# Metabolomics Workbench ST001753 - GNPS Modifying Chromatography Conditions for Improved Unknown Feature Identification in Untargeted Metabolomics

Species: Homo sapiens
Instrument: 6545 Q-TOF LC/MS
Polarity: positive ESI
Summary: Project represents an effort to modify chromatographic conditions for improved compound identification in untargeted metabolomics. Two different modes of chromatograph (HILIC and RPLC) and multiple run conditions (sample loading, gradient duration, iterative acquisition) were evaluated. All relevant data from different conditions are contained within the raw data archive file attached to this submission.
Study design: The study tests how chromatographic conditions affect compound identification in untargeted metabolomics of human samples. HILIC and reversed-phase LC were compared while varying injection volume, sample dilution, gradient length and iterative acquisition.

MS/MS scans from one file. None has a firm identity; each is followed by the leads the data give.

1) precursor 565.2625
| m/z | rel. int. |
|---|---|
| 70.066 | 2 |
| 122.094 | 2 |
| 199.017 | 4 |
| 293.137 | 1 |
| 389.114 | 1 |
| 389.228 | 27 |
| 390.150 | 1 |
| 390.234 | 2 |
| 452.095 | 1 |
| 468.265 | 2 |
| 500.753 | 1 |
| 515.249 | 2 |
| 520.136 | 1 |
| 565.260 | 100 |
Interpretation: Ion formula probably C27H42NaO11+. Confidence 0.89.
Ranked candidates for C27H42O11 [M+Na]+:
- CC12CCC(O)CC1CCC1C2C(O)CC2(C)C1CCC2(O)C(=O)COC1OC(C(=O)O)C(O)C(O)C1O 0.15
- something else 0.85
Peaks:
- 293.137 C16H21O5+
- 389.228 C21H34NaO5+
- 515.249 C25H39O11+
- 565.260 C27H42NaO11+ precursor

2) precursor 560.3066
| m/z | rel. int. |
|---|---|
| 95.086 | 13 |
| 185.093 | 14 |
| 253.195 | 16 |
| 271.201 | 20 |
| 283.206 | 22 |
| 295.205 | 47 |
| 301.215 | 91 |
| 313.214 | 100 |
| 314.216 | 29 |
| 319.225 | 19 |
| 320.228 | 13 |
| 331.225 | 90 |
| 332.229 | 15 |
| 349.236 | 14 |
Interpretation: Likely formula C27H42O11 ([M+NH4]+, ion C27H46NO11+). Class: Steroids and steroid derivatives. Confidence 0.89.
Ranked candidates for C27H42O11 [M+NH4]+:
- CC12CCC(OC3OC(C(=O)O)C(O)C(O)C3O)CC1CCC1C2C(O)CC2(C)C1CCC2(O)C(=O)CO 0.15
- CC12CCC(O)CC1CCC1C2C(O)CC2(C)C1CCC2(O)C(=O)COC1OC(C(=O)O)C(O)C(O)C1O 0.09
- CC12CC(=O)C(OC3OC(C(=O)O)C(O)C(O)C3O)CC1CCC1C2C(O)CC2(C)C1CCC2(O)CCO 0.05
- something else 0.71
Peaks:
- 95.086 C7H11+
- 253.195 C19H25+
- 283.206 C20H27O+
- 295.205 C21H27O+
- 301.215 C20H29O2+
- 319.225 C20H31O3+
- 331.225 C21H31O3+
- 349.236 C21H33O4+

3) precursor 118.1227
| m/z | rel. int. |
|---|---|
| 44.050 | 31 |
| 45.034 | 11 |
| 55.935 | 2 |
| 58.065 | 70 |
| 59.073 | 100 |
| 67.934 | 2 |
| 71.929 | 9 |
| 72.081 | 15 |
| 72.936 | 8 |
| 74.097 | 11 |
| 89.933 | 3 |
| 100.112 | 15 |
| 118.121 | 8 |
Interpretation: Likely N,N-Diethylethanolamine, CCN(CC)CCO (C6H15NO, [M+H]+). Class: Organonitrogen compounds. Confidence 0.79.
Ranked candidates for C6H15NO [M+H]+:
- N,N-Diethylethanolamine, CCN(CC)CCO 0.79
- something else 0.21
Peaks:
- 44.050 C2H6N+
- 58.065 C3H8N+
- 72.081 C4H10N+
- 74.097 C4H12N+
- 100.112 C6H14N+
- 118.121 C6H16NO+ precursor

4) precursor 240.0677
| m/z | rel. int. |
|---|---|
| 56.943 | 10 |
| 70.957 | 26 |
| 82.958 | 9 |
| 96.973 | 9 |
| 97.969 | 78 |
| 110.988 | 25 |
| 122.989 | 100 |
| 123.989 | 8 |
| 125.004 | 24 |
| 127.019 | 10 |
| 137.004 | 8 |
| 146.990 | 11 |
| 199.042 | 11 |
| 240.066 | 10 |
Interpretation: Likely iron adduct ion: FeC10H18NO2+. Confidence 0.81.

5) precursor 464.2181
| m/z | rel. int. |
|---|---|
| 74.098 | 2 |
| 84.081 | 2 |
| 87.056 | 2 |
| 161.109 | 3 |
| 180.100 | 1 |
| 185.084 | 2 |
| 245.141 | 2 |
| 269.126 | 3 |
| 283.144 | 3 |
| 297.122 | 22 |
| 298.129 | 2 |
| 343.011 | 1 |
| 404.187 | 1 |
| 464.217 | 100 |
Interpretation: Likely formula C26H29N3O5 ([M+H]+, ion C26H30N3O5+). Confidence 0.80.
Peaks:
- 84.081 C5H10N+
- 87.056 C3H7N2O+
- 245.141 C15H19NO2+•
- 269.126 C13H19NO5+•
- 283.144 C17H19N2O2+
- 297.122 C17H17N2O3+
- 464.217 C26H30N3O5+ precursor

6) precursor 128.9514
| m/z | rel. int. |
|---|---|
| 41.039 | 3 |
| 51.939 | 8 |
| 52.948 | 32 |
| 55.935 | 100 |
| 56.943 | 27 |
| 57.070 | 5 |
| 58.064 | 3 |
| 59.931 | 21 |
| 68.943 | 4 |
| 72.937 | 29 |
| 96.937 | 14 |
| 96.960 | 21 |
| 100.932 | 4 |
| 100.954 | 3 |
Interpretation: Likely inorganic or metal-containing ion. Confidence 0.80.

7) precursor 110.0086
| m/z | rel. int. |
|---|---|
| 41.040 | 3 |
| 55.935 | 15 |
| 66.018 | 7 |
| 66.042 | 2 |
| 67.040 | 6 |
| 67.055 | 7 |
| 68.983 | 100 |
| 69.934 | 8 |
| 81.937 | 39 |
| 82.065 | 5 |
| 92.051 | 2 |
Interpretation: Likely inorganic or metal-containing ion. Confidence 0.80.

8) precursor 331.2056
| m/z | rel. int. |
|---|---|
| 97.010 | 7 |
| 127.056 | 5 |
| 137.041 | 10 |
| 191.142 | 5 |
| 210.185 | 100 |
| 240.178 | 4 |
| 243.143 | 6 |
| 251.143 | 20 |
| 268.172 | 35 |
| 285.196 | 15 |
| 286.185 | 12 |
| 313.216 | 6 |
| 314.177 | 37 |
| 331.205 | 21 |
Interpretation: Mass differences fit NH3 to 314.177. Tentative formulas, best first: C16H31N2O3S+ (score 0.58, explains 48%). The first would be C16H30N2O3S as [M+H]+. Assuming C16H31N2O3S+: assigned ions: 314.177 C16H28NO3S+, 268.172 C15H26NOS+, 240.178 C14H26NS+, 210.185 C13H24NO+, 191.142 C13H19O+, 137.041 C8H9S+, 97.010 C5H5S+.

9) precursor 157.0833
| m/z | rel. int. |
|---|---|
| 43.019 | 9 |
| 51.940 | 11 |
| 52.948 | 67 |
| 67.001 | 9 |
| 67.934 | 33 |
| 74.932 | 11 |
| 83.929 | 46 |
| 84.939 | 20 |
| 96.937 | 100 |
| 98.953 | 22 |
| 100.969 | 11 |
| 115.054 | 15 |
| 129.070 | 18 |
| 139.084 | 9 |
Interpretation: Likely inorganic or metal-containing ion. Confidence 0.80.

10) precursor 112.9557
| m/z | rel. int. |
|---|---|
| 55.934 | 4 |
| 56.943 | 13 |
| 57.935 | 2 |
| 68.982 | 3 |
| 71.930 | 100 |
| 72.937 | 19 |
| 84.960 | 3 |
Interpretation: Likely inorganic or metal-containing ion. Confidence 0.80.

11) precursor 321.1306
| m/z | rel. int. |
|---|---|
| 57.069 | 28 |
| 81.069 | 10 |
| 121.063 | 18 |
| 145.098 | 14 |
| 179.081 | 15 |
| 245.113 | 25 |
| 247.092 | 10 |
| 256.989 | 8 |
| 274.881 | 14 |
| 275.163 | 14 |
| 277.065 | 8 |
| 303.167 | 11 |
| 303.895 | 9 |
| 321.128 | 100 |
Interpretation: Mass differences fit C6H8O6 to 145.098. Low-mass fragments fit 81.069 C6H9+, 57.069 C4H9+.

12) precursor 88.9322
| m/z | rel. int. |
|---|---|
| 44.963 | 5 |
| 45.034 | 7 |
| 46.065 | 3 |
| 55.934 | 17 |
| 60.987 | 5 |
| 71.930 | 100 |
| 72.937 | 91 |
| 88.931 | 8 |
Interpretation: Likely inorganic or metal-containing ion. Confidence 0.80.

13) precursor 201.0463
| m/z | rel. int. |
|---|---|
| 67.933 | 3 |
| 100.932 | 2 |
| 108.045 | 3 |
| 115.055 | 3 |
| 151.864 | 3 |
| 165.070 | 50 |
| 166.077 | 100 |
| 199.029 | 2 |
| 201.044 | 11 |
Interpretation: Ion formula probably C13H10Cl+. This spectrum alone may not be enough to confirm it. Confidence 0.84.
Ranked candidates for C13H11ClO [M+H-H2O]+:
- 4-Chlorobenzhydrol, OC(c1ccccc1)c1ccc(Cl)cc1 0.29
- (2-chlorophenyl)(phenyl)methanol, OC(c1ccccc1)c1ccccc1Cl 0.16
- something else 0.55
Peaks:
- 165.070 C13H9+
- 166.077 C13H10+•
- 201.044 C13H10Cl+ precursor

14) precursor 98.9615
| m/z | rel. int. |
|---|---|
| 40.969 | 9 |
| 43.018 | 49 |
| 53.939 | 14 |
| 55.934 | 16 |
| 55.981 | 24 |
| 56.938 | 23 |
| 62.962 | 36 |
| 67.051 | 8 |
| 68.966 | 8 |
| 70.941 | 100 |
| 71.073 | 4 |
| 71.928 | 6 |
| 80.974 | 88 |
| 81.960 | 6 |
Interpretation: Likely inorganic or metal-containing ion. Confidence 0.80.

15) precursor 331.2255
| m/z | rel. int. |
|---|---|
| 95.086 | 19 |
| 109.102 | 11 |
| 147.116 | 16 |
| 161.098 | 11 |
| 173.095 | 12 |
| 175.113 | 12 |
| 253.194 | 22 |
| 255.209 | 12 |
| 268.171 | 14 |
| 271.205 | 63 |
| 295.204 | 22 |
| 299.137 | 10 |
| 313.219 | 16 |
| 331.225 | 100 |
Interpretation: Ion formula probably C21H31O3+. Confidence 0.73.
Ranked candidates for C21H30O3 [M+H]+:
- 16,17-Epoxypregnenolone, CC(=O)C12OC1CC1C3CC=C4CC(O)CCC4(C)C3CCC12C 0.32
- CC(=O)C12OC1CC1C3CCC4=CC(O)CCC4(C)C3CCC12C 0.05
- something else 0.63
Peaks:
- 95.086 C7H11+
- 109.102 C8H13+
- 147.116 C11H15+
- 173.095 C12H13O+
- 253.194 C19H25+
- 255.209 C19H27+
- 271.205 C19H27O+
- 295.204 C21H27O+
- 331.225 C21H31O3+ precursor

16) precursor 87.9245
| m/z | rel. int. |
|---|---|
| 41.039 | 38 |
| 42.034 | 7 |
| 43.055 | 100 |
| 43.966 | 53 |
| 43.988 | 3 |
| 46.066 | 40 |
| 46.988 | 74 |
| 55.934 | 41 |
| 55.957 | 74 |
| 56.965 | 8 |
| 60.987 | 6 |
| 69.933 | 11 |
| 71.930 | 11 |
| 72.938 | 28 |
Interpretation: No confident match or formula.

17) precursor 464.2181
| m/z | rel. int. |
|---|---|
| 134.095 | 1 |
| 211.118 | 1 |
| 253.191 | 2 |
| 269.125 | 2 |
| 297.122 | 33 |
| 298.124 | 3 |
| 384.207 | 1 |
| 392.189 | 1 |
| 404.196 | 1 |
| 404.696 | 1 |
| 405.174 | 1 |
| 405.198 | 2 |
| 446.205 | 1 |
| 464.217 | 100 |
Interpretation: Likely formula C26H29N3O5 ([M+H]+, ion C26H30N3O5+). Class: Tetrapyrroles and derivatives. Confidence 0.79.
Peaks:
- 297.122 C17H17N2O3+
- 464.217 C26H30N3O5+ precursor

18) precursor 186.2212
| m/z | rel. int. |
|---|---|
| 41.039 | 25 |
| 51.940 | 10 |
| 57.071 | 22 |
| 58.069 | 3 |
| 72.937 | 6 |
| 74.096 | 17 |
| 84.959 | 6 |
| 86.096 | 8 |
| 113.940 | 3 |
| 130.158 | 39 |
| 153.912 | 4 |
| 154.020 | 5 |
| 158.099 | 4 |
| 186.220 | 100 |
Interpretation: Ion formula probably C12H28N+. This spectrum alone may not be enough to confirm it. Confidence 0.83.
Peaks:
- 41.039 C3H5+
- 57.071 C4H9+
- 74.096 C4H12N+
- 86.096 C5H12N+
- 130.158 C8H20N+
- 186.220 C12H28N+ precursor

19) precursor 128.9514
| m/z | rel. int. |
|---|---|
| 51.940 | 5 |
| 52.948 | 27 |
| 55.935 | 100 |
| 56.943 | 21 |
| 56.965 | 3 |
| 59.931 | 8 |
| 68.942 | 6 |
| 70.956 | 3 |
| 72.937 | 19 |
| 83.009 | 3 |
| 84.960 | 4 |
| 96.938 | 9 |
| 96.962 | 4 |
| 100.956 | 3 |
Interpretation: Likely inorganic or metal-containing ion. Confidence 0.80.

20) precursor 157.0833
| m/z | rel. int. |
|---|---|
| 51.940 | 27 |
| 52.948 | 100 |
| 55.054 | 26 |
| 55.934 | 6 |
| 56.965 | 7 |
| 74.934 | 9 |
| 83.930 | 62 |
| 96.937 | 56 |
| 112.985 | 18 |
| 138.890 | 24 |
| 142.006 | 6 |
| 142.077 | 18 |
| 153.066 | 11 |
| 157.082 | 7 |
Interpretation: Likely inorganic or metal-containing ion. Confidence 0.80.

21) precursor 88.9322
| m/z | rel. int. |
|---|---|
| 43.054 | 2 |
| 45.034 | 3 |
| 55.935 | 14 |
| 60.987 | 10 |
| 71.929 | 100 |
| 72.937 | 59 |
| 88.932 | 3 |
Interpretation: Likely inorganic or metal-containing ion. Confidence 0.80.

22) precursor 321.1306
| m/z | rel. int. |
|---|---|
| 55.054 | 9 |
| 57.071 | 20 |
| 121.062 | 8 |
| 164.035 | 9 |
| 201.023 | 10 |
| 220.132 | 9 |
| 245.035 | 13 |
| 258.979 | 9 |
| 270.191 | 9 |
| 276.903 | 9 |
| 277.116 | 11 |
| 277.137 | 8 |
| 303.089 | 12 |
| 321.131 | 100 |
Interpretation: Low-mass fragments fit 55.054 C4H7+.

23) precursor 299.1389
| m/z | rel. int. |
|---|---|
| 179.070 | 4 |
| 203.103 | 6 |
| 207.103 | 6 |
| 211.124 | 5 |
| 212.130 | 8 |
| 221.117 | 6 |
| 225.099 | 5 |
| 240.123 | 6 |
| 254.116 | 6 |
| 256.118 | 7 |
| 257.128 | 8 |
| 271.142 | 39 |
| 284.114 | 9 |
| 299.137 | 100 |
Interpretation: Ion formula probably C17H19N2O3+.

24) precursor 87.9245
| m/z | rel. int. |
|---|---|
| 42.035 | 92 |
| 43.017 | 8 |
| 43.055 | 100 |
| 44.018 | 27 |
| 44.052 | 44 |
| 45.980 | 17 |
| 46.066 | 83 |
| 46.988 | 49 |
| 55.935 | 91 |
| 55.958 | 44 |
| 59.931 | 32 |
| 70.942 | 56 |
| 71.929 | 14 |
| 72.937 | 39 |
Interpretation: No annotation.

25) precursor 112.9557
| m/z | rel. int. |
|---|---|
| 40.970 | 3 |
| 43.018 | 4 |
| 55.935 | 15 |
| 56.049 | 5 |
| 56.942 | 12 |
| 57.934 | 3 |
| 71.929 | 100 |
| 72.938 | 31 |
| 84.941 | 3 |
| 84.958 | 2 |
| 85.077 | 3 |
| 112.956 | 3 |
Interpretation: Likely inorganic or metal-containing ion. Confidence 0.80.

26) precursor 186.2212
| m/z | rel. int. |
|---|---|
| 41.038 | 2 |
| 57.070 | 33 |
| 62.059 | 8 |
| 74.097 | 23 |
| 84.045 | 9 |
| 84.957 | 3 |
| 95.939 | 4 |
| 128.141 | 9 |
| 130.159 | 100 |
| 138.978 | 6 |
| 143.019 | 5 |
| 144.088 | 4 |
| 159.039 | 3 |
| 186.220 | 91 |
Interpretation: Mass differences fit C4H8 to 130.159. Tentative formulas, best first: C12H28N+ (score 0.80, explains 47%). The first would be C12H27N as [M+H]+. Assuming C12H28N+: assigned ions: 130.159 C8H20N+, 74.097 C4H12N+, 57.070 C4H9+.

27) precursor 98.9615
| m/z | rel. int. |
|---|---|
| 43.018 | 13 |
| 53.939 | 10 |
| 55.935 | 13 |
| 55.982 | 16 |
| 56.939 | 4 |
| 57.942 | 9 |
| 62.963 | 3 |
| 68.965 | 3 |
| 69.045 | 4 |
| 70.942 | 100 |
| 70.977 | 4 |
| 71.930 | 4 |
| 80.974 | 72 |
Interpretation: Likely inorganic or metal-containing ion. Confidence 0.80.

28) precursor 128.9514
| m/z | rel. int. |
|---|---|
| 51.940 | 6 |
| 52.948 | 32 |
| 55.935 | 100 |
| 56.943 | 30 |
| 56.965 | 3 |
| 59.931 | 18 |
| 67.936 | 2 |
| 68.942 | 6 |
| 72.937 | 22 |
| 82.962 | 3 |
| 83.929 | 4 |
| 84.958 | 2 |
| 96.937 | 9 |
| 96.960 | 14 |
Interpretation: Likely inorganic or metal-containing ion. Confidence 0.80.

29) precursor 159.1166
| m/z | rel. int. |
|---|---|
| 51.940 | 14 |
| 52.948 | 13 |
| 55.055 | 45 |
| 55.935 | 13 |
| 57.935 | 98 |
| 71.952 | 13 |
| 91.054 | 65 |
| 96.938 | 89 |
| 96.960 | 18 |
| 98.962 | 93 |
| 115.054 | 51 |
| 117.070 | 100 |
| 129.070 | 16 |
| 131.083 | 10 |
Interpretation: Ion formula probably C12H15+. This spectrum alone may not be enough to confirm it. Some main peaks are unassigned, so the spectrum may be mixed.
